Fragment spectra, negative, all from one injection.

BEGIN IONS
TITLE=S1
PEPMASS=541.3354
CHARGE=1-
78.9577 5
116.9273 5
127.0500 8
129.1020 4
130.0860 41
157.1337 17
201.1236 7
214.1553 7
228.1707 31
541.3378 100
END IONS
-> Tentative formulas, best first: C24H49N2O11- (81% of fragment height). Retention time: 5.6 min. Collision energy 40.

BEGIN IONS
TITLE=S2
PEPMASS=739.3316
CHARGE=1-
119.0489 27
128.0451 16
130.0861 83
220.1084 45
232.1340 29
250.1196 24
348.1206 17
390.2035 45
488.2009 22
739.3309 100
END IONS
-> Not annotated. Retention time: 5.6 min. Collision energy 40.

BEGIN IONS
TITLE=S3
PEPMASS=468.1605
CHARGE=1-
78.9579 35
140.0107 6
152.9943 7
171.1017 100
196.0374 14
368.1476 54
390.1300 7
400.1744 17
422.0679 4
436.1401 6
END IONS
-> Best ion formula, uncertain: C16H32NNaO11P-. Another ion of the same compound would help confirm this. Retention time: 5.6 min. Collision energy 40.
Fragment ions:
  400.1744 = C15H31NO9P- (loss of CHNaO2)
  368.1476 = C14H27NO8P- (loss of C2H5NaO3)
  171.1017 = C9H15O3-
  78.9579 = O3P-

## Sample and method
Organism or sample type: Edwardsiella tarda
Mass spectrometer: Agilent 6470A
Preparation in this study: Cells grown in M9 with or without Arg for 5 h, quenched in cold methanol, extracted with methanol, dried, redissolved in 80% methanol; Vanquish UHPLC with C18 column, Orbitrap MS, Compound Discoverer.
Medium: M9 minimal medium
Material: Bacterial cells
Time: 5 h
Strain: ATCC 15947
Treatment: control (no arginine)
Title: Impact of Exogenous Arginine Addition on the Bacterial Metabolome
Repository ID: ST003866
